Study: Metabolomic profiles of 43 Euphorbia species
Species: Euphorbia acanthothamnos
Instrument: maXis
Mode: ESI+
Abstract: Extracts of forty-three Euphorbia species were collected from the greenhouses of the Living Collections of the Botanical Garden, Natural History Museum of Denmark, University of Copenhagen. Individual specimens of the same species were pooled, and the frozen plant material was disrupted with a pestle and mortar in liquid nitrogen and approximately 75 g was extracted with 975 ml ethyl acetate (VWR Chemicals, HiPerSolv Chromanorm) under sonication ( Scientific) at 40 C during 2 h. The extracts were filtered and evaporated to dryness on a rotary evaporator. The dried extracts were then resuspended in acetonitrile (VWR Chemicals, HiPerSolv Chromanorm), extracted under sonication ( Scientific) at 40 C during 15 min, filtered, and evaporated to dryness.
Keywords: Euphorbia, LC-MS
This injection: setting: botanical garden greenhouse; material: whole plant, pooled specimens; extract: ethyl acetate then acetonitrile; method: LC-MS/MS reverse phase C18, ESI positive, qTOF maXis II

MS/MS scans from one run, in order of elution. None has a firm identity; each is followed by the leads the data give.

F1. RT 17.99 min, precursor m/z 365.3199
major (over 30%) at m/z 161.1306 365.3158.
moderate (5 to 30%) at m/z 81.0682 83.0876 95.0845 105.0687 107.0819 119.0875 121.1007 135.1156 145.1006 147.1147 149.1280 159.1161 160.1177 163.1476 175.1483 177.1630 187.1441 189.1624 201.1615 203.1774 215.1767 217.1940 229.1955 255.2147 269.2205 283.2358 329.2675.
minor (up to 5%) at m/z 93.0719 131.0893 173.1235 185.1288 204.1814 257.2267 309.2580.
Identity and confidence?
Ion formula C27H41+; adduct and structure open. This ion alone may not settle the call.

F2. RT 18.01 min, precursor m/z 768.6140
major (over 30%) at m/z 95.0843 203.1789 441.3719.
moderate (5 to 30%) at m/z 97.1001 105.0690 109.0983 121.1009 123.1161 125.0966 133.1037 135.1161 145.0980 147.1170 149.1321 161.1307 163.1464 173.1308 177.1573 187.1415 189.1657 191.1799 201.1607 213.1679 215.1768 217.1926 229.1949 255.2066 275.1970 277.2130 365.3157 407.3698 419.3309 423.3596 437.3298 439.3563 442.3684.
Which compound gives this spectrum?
Ion C48H82NO6+, likely [M+NH4]+ of C48H78O6; structure open. Estimated probability 0.83.
Annotated peaks: 95.0843 = C7H11+ | 97.1001 = C7H13+ | 105.0690 = C8H9+ | 123.1161 = C9H15+ | 135.1161 = C10H15+ | 149.1321 = C11H17+ | 163.1464 = C12H19+ | 173.1308 = C13H17+ | 203.1789 = C15H23+ | 423.3596 = C30H47O+ | 441.3719 = C30H49O2+

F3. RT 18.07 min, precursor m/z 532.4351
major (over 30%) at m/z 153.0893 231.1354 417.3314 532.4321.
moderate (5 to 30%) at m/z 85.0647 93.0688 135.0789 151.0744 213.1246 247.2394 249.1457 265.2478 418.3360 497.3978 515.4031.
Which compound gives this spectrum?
Ion C33H58NO4+, likely [M+NH4]+ of C33H54O4; structure open. Estimated probability 0.83.
Annotated peaks: 85.0647 = C5H9O+ | 93.0688 = C7H9+ | 135.0789 = C9H11O+ | 151.0744 = C9H11O2+ | 153.0893 = C9H13O2+ | 231.1354 = C15H19O2+ | 247.2394 = C18H31+ | 497.3978 = C33H53O3+ loss of H2O + NH3 | 532.4321 = C33H58NO4+ precursor

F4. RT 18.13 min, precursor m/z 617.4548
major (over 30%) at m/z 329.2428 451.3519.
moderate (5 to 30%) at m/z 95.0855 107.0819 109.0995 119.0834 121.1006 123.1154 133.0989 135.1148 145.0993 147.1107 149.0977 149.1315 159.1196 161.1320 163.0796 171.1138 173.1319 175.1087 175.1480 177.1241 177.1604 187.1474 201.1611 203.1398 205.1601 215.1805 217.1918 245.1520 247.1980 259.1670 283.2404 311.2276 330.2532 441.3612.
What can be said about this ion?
By mass alone: 173.1319 C13H17+, 149.1315 C11H17+, 123.1154 C9H15+, 95.0855 C7H11+. Formula: undetermined. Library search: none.

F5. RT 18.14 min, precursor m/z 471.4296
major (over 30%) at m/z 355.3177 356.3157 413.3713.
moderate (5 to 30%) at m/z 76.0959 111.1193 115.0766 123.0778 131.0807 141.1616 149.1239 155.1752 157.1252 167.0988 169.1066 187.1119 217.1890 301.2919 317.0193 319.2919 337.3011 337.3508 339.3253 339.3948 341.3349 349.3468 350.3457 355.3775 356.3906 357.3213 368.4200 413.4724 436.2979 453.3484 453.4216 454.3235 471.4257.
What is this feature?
By mass alone: 169.1066 C7H13N4O+, 131.0807 C5H11N2O2+. Formula: undetermined. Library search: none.

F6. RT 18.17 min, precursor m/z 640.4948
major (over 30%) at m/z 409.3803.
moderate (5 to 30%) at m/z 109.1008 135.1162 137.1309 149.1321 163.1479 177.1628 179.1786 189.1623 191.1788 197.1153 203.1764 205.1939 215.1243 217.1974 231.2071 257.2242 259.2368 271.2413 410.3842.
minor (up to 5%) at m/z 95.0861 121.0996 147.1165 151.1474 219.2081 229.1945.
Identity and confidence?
By mass alone: 149.1321 C11H17+, 137.1309 C10H17+, 135.1162 C10H15+, 109.1008 C8H13+. Formula: undetermined. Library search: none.

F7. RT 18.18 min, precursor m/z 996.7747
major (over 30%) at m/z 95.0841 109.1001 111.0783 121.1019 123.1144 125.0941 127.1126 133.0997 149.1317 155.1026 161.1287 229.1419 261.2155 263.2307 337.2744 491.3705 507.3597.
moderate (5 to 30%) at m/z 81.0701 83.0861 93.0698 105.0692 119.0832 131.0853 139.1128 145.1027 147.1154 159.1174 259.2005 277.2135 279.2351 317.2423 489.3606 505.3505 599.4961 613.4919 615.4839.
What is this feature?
By mass alone: 149.1317 C11H17+, 147.1154 C11H15+, 133.0997 C10H13+, 131.0853 C10H11+, 109.1001 C8H13+, 105.0692 C8H9+, 93.0698 C7H9+. Formula: undetermined. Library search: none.

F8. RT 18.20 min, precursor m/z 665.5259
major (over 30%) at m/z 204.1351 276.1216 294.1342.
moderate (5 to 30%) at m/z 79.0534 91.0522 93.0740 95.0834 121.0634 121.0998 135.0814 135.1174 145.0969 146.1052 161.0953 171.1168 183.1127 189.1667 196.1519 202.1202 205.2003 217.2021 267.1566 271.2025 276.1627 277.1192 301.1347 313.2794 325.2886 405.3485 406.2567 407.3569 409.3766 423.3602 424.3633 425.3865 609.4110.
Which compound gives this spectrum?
By mass alone: 79.0534 C6H7+. Formula: undetermined. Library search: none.

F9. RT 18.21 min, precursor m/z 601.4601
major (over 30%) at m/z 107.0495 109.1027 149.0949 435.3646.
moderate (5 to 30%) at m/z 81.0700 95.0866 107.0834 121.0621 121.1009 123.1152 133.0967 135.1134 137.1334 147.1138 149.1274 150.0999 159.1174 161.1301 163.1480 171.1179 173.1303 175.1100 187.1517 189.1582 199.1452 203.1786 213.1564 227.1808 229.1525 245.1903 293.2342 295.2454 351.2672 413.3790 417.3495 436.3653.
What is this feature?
By mass alone: 149.1274 C6H17N2O2+, 149.0949 C10H13O+, 133.0967 C5H13N2O2+, 81.0700 C6H9+. Formula: undetermined. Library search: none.

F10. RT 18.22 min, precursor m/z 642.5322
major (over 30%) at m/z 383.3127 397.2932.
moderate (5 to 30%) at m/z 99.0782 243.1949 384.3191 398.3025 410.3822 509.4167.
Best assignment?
Formula: undetermined. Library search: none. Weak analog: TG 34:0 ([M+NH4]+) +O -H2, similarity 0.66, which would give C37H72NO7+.

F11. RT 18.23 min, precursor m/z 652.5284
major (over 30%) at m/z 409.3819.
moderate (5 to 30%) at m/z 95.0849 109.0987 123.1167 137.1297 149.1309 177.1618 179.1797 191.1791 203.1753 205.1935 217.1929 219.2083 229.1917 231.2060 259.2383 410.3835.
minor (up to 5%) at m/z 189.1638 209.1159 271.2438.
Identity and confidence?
Tentative composition C42H70NO4+. Class: Prenol lipids. Estimated probability 0.82.
Annotated peaks: 95.0849 = C7H11+ | 123.1167 = C9H15+ | 149.1309 = C11H17+ | 177.1618 = C13H21+ | 191.1791 = C14H23+ | 205.1935 = C15H25+ | 209.1159 = C12H17O3+ | 217.1929 = C16H25+ | 219.2083 = C16H27+ | 409.3819 = C30H49+

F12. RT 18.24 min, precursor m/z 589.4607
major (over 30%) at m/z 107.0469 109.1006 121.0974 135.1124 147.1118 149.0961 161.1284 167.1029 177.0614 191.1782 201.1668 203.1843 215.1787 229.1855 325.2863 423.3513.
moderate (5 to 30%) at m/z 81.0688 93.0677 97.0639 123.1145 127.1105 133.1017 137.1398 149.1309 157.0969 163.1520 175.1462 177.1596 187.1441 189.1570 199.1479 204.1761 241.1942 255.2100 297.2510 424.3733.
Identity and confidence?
By mass alone: 149.1309 C11H17+, 147.1118 C6H15N2O2+, 135.1124 C5H15N2O2+, 109.1006 C8H13+, 81.0688 C6H9+. Formula: undetermined. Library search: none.

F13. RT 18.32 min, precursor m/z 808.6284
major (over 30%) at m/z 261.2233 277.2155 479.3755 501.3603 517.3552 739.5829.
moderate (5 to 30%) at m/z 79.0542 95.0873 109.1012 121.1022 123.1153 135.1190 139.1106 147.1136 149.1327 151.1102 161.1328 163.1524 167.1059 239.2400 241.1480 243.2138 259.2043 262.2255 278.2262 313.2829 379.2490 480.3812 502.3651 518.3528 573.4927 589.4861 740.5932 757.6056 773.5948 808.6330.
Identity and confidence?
By mass alone: 167.1059 C10H15O2+, 139.1106 C9H15O+, 123.1153 C9H15+, 109.1012 C8H13+, 79.0542 C6H7+. Formula: undetermined. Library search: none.

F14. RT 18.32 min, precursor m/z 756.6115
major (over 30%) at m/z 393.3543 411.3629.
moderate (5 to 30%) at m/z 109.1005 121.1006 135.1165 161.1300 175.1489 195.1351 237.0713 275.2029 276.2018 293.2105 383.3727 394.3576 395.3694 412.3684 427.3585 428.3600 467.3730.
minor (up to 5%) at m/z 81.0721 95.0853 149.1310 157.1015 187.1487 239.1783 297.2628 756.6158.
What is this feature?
By mass alone: 135.1165 C10H15+, 109.1005 C8H13+. Formula: undetermined. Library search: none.

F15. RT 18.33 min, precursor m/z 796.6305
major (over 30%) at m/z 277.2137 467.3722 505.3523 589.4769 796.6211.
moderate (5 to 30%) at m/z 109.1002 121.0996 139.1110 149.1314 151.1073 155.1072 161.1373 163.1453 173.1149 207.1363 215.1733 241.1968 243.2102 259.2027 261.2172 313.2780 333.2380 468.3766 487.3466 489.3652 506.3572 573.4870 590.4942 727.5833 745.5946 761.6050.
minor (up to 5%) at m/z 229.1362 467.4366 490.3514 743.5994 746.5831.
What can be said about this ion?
By mass alone: 149.1314 C11H17+, 139.1110 C9H15O+, 109.1002 C8H13+. Formula: undetermined. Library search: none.

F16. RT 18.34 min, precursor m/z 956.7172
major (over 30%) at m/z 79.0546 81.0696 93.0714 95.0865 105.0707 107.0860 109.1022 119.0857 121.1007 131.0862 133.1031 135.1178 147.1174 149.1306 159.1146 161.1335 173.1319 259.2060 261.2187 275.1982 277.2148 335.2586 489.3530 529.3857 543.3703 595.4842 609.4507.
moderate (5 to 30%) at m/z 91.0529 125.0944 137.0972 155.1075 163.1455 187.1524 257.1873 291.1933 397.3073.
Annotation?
By mass alone: 173.1319 C13H17+, 81.0696 C6H9+. Formula: undetermined. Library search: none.
